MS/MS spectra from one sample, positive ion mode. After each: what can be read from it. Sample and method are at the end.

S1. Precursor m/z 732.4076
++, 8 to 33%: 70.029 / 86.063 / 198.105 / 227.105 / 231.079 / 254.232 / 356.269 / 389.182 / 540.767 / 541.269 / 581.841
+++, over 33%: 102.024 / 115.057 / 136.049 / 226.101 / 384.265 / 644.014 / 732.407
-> Small ions: 70.029 C3H4NO+. Elutes at 4.7 min.

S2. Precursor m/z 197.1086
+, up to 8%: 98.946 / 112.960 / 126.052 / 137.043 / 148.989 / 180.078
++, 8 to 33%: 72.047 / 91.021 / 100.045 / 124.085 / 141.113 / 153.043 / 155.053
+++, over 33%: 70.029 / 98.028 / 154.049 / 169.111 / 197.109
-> No confident match or formula. Elutes at 4.7 min.

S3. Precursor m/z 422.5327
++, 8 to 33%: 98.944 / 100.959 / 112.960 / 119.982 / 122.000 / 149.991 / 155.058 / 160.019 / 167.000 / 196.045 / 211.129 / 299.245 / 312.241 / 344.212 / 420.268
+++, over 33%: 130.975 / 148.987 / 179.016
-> Reads as inorganic or metal-containing ion. A better scan would help confirm this. Elutes at 5.0 min.

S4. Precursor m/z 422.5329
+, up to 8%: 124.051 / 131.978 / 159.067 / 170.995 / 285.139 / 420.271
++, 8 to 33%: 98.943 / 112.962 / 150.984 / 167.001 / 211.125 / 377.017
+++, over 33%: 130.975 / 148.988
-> Reads as inorganic or metal-containing ion. Elutes at 5.0 min.

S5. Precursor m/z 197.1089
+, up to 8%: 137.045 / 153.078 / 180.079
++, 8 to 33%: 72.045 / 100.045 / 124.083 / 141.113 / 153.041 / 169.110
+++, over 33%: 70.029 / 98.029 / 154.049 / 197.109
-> Not annotated. Elutes at 5.3 min.

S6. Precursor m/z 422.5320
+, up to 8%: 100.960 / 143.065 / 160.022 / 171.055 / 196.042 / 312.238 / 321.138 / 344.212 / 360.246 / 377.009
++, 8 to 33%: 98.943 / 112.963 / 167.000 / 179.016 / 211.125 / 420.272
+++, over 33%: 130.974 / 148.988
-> Reads as inorganic or metal-containing ion. Elutes at 5.0 min.

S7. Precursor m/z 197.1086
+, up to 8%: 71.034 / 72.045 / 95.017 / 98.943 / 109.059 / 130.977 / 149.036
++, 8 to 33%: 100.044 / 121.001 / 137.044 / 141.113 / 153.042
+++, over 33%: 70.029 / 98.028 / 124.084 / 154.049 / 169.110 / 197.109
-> Unknown. Elutes at 4.6 min.

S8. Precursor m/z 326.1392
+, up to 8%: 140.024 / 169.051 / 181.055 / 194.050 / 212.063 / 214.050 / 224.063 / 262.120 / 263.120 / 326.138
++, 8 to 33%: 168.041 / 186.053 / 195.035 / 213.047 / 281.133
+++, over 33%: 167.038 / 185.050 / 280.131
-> Tentative composition C19H20NO4+. Some main peaks are unassigned, so the spectrum may be mixed. Elutes at 4.6 min.

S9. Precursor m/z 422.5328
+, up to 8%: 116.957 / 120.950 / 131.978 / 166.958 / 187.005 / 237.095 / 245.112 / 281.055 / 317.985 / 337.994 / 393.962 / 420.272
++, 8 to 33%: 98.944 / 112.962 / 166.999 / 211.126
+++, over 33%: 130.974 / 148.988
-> Reads as inorganic or metal-containing ion. Elutes at 5.0 min.

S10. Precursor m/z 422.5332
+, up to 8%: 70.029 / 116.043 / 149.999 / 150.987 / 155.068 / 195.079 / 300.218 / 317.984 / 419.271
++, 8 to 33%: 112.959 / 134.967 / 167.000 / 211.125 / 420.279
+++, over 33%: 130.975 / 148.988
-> Reads as inorganic or metal-containing ion. Elutes at 4.9 min.

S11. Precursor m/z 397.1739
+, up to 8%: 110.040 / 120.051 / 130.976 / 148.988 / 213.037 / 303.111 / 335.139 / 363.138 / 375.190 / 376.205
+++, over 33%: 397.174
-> Tentative composition C20H26N2NaO5+. A better scan would help confirm this. Elutes at 4.6 min.

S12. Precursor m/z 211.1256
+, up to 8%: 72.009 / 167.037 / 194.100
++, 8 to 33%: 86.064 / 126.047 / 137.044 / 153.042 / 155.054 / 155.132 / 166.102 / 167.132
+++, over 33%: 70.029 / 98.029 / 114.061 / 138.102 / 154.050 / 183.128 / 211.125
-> No annotation. Elutes at 4.6 min.

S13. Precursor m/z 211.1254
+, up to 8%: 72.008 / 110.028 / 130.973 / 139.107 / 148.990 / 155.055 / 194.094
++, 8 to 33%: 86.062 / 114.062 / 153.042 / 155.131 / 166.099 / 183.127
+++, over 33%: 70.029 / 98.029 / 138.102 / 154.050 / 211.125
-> Not annotated. Elutes at 5.2 min.

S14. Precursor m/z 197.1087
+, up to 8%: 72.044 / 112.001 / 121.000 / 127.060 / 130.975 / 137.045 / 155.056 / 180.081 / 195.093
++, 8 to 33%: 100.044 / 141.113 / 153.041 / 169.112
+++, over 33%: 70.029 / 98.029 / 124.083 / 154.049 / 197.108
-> No annotation. Elutes at 4.6 min.

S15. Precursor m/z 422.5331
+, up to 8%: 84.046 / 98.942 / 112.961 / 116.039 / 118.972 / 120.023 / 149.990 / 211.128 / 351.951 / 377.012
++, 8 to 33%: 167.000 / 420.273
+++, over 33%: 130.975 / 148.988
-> Reads as inorganic or metal-containing ion. Elutes at 4.9 min.

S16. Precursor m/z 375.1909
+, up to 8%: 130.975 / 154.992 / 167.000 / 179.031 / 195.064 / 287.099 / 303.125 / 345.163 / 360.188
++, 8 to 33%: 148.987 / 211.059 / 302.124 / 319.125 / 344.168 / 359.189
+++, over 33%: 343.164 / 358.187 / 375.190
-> Tentative composition C20H27N2O5+. Another ion of the same compound would help confirm this. Elutes at 4.7 min.

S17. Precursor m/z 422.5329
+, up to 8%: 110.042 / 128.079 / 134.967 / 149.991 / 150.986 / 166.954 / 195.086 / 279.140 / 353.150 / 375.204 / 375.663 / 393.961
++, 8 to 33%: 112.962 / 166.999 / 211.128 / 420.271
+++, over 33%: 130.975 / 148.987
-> Reads as inorganic or metal-containing ion. Elutes at 4.8 min.

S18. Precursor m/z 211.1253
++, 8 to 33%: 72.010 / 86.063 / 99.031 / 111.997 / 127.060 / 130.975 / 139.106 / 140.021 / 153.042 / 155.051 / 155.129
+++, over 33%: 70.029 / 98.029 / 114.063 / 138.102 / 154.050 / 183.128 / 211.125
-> Unassigned. Elutes at 4.5 min.

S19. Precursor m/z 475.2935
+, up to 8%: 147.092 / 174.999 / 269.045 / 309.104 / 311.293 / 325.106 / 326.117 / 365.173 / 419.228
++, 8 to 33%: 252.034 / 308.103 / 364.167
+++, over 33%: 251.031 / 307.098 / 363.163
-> Tentative composition C26H35N8O+. Another ion of the same compound would help confirm this. Some main peaks are unassigned, so the spectrum may be mixed. Elutes at 5.7 min.

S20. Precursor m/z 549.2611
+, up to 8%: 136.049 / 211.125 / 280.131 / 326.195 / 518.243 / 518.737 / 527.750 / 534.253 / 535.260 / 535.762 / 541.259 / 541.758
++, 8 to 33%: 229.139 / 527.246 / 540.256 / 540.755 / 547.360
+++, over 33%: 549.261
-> Unassigned. Elutes at 4.4 min.

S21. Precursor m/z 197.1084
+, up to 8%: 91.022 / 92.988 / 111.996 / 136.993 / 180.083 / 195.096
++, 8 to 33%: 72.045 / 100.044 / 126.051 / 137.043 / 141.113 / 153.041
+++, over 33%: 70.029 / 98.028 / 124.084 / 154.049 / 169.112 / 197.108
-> Precursor loses CO to 169.112. Elutes at 4.7 min.

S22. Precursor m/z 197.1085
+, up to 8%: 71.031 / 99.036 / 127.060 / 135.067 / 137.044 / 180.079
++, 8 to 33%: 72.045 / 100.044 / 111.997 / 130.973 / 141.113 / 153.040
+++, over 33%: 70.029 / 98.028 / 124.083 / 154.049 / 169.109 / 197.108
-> Unknown. Elutes at 5.4 min.

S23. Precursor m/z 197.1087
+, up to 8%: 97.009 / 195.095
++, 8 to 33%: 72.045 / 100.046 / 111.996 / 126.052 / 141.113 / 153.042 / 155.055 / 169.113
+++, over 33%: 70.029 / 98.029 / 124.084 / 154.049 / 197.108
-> Precursor loses CO to 169.113. Elutes at 5.3 min.

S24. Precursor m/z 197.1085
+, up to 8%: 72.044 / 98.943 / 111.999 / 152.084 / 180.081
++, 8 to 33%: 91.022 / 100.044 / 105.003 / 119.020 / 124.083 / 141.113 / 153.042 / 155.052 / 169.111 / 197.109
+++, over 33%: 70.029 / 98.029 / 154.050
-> Unassigned. Elutes at 4.7 min.

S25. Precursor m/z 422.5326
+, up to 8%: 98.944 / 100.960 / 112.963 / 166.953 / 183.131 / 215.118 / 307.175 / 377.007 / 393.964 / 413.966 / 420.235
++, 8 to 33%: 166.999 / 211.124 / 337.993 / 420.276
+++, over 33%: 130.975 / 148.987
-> Reads as inorganic or metal-containing ion. Elutes at 4.9 min.

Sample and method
Species: Staphylococcus sp.
Mass spectrometer: impact HD
Material: culture extract of skin isolate
Setting: human skin isolate
Extract: SPE HLB, 100% MeOH elution
Medium: TSB
Data set: Human Skin Microbiome Isolates
